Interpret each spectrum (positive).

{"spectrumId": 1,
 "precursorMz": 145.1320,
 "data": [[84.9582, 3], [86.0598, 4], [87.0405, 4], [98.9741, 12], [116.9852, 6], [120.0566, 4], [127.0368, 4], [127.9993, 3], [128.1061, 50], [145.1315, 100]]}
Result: Losses from the precursor: NH3 to 128.1061. Fragments with one fitting formula: 86.0598 C4H8NO+. Formula candidates: C7H17N2O+ (26% of fragment height). Eluted at 23 s.

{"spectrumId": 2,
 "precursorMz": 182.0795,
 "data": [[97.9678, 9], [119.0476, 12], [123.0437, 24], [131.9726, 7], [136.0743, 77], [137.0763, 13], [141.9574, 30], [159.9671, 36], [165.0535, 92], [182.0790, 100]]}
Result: Losses from the precursor: NH3 to 165.0535, CH2O2 to 136.0743. Eluted at 23 s.

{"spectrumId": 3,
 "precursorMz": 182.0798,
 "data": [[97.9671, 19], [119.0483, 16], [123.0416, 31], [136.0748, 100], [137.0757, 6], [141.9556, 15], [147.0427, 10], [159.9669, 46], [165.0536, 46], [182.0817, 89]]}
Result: Losses from the precursor: NH3 to 165.0536, H2O + NH3 to 147.0427, CH2O2 to 136.0748. Eluted at 24 s.

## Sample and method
Species: Mus musculus
Mass spectrometer: maXis
Preparation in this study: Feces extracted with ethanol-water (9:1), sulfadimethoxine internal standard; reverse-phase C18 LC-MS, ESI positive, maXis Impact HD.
Genotype: wild type
Health: NASH,lean, adenomas
Material: feces
Method: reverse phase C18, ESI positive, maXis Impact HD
Treatment: normal chow diet
Extract: ethanol-water (9:1)
Strain: C57Bl/6
Antibiotics: none
Time: 11 months
Dataset: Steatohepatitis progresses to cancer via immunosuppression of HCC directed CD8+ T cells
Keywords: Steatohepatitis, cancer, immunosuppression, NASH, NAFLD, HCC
